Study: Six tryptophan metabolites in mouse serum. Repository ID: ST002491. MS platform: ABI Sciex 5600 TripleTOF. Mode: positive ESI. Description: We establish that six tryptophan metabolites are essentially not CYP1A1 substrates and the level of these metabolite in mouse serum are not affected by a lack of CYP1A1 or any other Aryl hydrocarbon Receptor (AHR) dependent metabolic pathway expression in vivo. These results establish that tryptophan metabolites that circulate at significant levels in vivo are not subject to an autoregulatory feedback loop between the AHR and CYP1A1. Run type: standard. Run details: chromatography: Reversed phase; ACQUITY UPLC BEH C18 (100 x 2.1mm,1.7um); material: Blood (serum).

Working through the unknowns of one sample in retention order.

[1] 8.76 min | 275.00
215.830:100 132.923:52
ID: Likely inorganic or metal-containing ion. This scan alone may not settle the call. Estimated probability 0.78.

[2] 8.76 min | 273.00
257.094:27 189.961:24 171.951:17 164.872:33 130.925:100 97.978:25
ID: Likely inorganic or metal-containing ion. This scan alone may not settle the call. Estimated probability 0.78.

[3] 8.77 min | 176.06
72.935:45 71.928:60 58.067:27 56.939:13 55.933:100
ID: Likely inorganic or metal-containing ion. This scan alone may not settle the call. Estimated probability 0.78.

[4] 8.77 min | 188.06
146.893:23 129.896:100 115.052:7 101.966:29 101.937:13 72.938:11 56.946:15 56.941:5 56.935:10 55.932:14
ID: Likely inorganic or metal-containing ion. Estimated probability 0.80.

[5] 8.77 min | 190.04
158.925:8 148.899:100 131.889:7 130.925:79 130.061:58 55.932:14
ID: Likely inorganic or metal-containing ion. Estimated probability 0.80.

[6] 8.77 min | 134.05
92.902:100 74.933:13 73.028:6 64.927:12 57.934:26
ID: Likely inorganic or metal-containing ion. Estimated probability 0.80.

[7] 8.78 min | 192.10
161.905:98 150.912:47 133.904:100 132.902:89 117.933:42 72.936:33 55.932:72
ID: Likely inorganic or metal-containing ion. Estimated probability 0.80.

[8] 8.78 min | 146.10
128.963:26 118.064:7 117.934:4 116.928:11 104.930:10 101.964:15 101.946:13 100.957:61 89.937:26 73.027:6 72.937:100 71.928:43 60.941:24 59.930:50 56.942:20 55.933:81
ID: Likely inorganic or metal-containing ion. Estimated probability 0.80.

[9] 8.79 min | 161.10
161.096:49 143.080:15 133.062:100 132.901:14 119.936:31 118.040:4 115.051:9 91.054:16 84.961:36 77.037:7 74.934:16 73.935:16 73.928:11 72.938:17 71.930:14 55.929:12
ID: Likely inorganic or metal-containing ion. This scan alone may not settle the call. Estimated probability 0.78.

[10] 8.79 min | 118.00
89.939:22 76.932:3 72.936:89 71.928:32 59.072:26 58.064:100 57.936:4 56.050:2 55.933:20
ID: Likely inorganic or metal-containing ion. Estimated probability 0.80.

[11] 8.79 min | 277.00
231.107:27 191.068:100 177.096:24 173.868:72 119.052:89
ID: Likely inorganic or metal-containing ion. This scan alone may not settle the call. Estimated probability 0.78.

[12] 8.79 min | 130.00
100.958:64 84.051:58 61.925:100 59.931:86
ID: Likely inorganic or metal-containing ion. This scan alone may not settle the call. Estimated probability 0.78.

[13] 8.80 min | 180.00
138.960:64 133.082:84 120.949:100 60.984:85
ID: Likely inorganic or metal-containing ion. This scan alone may not settle the call. Estimated probability 0.78.

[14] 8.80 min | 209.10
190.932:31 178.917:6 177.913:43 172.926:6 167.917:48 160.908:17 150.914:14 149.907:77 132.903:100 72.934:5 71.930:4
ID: Likely inorganic or metal-containing ion. Estimated probability 0.80.

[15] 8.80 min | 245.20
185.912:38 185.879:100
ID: Likely inorganic or metal-containing ion. This scan alone may not settle the call. Estimated probability 0.78.

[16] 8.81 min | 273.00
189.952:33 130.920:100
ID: Likely inorganic or metal-containing ion. Estimated probability 0.80.

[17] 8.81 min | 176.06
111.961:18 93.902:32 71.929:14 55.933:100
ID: Likely inorganic or metal-containing ion. This scan alone may not settle the call. Estimated probability 0.78.

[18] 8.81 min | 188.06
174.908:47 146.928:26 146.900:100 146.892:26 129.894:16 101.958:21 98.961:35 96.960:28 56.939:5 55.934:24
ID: Likely inorganic or metal-containing ion. This scan alone may not settle the call. Estimated probability 0.78.

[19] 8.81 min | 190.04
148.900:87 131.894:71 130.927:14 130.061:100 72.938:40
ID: Likely inorganic or metal-containing ion. This scan alone may not settle the call. Estimated probability 0.78.
